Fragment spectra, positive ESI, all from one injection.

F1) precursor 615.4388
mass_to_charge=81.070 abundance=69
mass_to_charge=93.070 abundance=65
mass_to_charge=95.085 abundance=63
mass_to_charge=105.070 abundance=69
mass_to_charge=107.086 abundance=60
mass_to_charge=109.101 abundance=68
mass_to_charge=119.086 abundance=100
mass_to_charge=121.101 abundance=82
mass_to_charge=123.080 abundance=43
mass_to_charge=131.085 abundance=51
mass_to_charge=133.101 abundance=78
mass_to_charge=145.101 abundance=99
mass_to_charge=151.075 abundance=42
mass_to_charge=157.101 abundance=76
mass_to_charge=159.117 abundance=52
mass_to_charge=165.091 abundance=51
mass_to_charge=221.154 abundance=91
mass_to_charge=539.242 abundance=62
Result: Tentative composition C41H59O4+. A better scan would help confirm this. It comes off at 5.7 min.
Annotated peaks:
- 81.070 = C6H9+
- 93.070 = C7H9+
- 95.085 = C7H11+
- 105.070 = C8H9+
- 107.086 = C8H11+
- 109.101 = C8H13+
- 119.086 = C9H11+
- 121.101 = C9H13+
- 123.080 = C8H11O+
- 131.085 = C10H11+
- 133.101 = C10H13+
- 145.101 = C11H13+
- 151.075 = C9H11O2+
- 157.101 = C12H13+
- 159.117 = C12H15+
- 165.091 = C10H13O2+
- 221.154 = C14H21O2+

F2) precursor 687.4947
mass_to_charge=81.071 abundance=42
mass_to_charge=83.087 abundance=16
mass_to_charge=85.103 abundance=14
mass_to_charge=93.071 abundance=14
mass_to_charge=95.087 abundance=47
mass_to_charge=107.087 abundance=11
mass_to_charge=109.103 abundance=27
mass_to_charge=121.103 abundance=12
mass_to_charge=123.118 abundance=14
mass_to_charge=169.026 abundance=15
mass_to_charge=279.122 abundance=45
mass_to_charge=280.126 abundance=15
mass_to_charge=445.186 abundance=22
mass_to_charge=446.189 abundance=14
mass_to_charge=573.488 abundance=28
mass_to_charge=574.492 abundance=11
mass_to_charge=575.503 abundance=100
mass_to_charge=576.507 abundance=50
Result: Tentative composition C38H72O8P+. A better scan would help confirm this. It comes off at 5.8 min.

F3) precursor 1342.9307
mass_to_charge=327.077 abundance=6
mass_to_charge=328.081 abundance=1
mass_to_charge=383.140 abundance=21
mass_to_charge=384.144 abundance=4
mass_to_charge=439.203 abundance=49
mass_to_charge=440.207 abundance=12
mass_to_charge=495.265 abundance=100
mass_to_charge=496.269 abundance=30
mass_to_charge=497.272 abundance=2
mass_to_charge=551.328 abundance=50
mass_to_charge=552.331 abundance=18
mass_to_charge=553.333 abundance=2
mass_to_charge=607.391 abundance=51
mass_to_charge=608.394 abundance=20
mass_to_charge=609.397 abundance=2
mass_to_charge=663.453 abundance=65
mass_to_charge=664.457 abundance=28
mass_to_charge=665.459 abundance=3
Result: Tentative composition C84H130NO8P2+. Another ion of the same compound would help confirm this. Much of the strong signal is not assigned to this ion. It comes off at 5.8 min.

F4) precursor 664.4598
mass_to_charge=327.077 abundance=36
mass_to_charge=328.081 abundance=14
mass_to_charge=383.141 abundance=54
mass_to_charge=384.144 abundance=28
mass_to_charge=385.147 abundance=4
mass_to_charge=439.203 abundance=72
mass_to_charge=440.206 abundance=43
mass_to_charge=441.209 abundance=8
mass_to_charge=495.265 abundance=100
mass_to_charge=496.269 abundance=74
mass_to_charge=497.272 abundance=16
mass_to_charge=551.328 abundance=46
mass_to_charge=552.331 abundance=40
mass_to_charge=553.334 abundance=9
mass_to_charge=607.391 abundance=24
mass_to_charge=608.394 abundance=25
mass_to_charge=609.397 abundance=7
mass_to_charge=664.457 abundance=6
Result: [M+H]+ of C42H63O4P, probably Tris(2,4-di-tert-butylphenyl)phosphate, CC(C)(C)c1ccc(OP(=O)(Oc2ccc(C(C)(C)C)cc2C(C)(C)C)Oc2ccc(C(C)(C)C)cc2C(C)(C)C)c(C(C)(C)C)c1. Likely class: Organic phosphoric acids and derivatives. The selected precursor is its M+1 isotope peak. It comes off at 5.8 min.

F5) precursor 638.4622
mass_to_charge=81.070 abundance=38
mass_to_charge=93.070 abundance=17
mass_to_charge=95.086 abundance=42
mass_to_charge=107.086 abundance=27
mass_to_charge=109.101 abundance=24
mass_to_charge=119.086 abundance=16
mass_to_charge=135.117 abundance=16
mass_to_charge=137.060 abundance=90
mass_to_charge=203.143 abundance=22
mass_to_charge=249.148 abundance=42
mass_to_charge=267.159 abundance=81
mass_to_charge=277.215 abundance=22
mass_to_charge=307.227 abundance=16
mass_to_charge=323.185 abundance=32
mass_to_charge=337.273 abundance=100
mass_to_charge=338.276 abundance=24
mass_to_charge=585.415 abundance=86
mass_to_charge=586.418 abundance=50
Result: C36H64NO8+; most likely C36H60O8 as [M+NH4]+. No structure assigned. It comes off at 5.8 min.
Annotated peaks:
- 81.070 = C6H9+
- 93.070 = C7H9+
- 95.086 = C7H11+
- 107.086 = C8H11+
- 109.101 = C8H13+
- 119.086 = C9H11+
- 135.117 = C10H15+
- 137.060 = C8H9O2+
- 203.143 = C14H19O+
- 249.148 = C15H21O3+
- 267.159 = C15H23O4+
- 277.215 = C18H29O2+
- 307.227 = C19H31O3+
- 323.185 = C18H27O5+
- 337.273 = C21H37O3+
- 585.415 = C36H57O6+ (2 H2O + NH3 lost)

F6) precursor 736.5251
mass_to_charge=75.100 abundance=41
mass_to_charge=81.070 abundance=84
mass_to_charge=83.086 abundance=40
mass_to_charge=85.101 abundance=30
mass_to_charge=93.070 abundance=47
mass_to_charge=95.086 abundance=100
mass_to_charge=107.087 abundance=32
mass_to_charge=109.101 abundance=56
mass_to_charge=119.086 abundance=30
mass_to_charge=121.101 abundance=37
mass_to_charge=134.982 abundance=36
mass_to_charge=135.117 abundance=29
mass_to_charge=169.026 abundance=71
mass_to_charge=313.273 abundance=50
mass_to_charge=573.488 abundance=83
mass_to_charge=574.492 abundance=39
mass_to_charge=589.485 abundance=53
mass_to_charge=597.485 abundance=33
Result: Small ions: 135.117 C10H15+, 121.101 C9H13+, 119.086 C9H11+, 109.101 C8H13+, 95.086 C7H11+, 93.070 C7H9+, 85.101 C6H13+, 83.086 C6H11+, 81.070 C6H9+. Tentative formulas, best first: C40H76NNaO7P+, score 0.30. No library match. It comes off at 5.8 min.

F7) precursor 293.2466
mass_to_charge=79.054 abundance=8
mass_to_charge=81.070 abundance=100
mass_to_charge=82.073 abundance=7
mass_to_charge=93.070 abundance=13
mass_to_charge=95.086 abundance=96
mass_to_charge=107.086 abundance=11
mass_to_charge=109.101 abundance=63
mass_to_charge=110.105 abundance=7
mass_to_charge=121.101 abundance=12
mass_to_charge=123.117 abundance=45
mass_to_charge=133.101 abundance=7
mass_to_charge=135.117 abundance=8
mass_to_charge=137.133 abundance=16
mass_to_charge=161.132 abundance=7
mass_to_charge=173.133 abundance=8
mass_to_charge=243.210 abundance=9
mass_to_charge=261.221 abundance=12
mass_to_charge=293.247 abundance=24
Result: Tentatively the lipid FA 18:3 methyl ester (C19H32O2, [M+H]+). It comes off at 5.8 min.
Annotated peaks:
- 79.054 = C6H7+
- 81.070 = C6H9+
- 93.070 = C7H9+
- 95.086 = C7H11+
- 107.086 = C8H11+
- 109.101 = C8H13+
- 121.101 = C9H13+
- 123.117 = C9H15+
- 133.101 = C10H13+
- 135.117 = C10H15+
- 137.133 = C10H17+
- 161.132 = C12H17+
- 243.210 = C18H27+ (CH6O2 lost)
- 261.221 = C18H29O+ (CH4O lost)
- 293.247 = C19H33O2+ (precursor)

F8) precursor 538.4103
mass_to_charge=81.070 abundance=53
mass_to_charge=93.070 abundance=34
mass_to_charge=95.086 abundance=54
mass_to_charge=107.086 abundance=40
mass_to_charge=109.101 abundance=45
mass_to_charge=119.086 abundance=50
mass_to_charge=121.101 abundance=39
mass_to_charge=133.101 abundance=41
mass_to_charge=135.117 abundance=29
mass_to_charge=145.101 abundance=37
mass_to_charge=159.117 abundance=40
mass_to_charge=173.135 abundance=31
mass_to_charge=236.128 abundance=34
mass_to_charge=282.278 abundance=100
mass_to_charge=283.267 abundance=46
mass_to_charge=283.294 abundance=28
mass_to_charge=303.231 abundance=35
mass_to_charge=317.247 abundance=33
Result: The ion is C31H56NO6+. A better scan would help confirm this. It comes off at 5.8 min.
Annotated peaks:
- 81.070 = C6H9+
- 93.070 = C7H9+
- 95.086 = C7H11+
- 107.086 = C8H11+
- 109.101 = C8H13+
- 119.086 = C9H11+
- 121.101 = C9H13+
- 133.101 = C10H13+
- 135.117 = C10H15+
- 145.101 = C11H13+
- 159.117 = C12H15+
- 236.128 = C13H18NO3+
- 282.278 = C18H36NO+
- 303.231 = C20H31O2+
- 317.247 = C21H33O2+

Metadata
Sample origin: Zea mays
Mass spectrometer: Q-Exactive
Study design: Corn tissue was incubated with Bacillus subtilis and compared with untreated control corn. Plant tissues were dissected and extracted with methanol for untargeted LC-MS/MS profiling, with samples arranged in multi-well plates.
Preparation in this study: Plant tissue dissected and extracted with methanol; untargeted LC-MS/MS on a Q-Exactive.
Material: corn plant tissue
Extract: methanol
Treatment: untreated control
Project: Corn-Bacillus Interaction V
Accession: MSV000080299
